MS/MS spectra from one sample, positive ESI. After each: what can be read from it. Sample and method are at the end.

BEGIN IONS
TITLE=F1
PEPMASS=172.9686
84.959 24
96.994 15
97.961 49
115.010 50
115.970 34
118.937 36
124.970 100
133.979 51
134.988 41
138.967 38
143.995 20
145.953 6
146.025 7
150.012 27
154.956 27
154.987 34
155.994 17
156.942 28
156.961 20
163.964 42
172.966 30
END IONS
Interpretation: Likely inorganic or metal-containing ion. This scan alone may not settle the call. RT 1.2 min.

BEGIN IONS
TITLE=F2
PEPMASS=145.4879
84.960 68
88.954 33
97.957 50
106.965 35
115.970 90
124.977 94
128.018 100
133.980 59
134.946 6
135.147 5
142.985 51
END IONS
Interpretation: Likely inorganic or metal-containing ion. This scan alone may not settle the call. RT 1.3 min.

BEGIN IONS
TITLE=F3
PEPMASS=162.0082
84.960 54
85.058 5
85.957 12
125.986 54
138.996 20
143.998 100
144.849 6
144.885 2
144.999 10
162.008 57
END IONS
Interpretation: Likely inorganic or metal-containing ion. RT 1.3 min.

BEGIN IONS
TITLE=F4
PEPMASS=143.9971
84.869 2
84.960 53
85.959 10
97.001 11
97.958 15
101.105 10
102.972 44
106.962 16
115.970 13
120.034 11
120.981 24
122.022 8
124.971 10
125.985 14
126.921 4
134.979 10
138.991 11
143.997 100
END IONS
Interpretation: Likely inorganic or metal-containing ion. This scan alone may not settle the call. RT 1.3 min.

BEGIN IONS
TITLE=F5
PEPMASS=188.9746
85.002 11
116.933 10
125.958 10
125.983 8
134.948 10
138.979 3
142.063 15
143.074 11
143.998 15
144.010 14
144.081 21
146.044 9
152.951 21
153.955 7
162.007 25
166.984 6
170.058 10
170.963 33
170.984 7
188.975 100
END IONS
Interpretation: Likely inorganic or metal-containing ion. This scan alone may not settle the call. RT 1.3 min.

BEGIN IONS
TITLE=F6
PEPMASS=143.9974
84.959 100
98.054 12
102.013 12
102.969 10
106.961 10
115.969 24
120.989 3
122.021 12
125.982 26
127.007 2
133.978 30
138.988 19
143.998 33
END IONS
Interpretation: Likely inorganic or metal-containing ion. RT 1.3 min.

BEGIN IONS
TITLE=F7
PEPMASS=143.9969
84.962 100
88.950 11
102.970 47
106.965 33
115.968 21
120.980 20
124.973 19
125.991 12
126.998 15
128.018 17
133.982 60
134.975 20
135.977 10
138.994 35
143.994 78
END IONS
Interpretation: Likely inorganic or metal-containing ion. RT 1.4 min.

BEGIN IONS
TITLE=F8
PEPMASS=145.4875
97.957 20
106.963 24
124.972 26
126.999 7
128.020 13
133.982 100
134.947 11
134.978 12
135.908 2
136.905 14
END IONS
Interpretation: Likely inorganic or metal-containing ion. RT 1.4 min.

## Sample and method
Organism or sample type: Homo sapiens
MS platform: maXis
Sample: method: C18 reverse phase, ESI positive, maXis; extract: ethanol-water 1:1; clinical group: healthy; material: facial skin swab
Data set: Shiseido skin samples
Tags: skin, beauty products
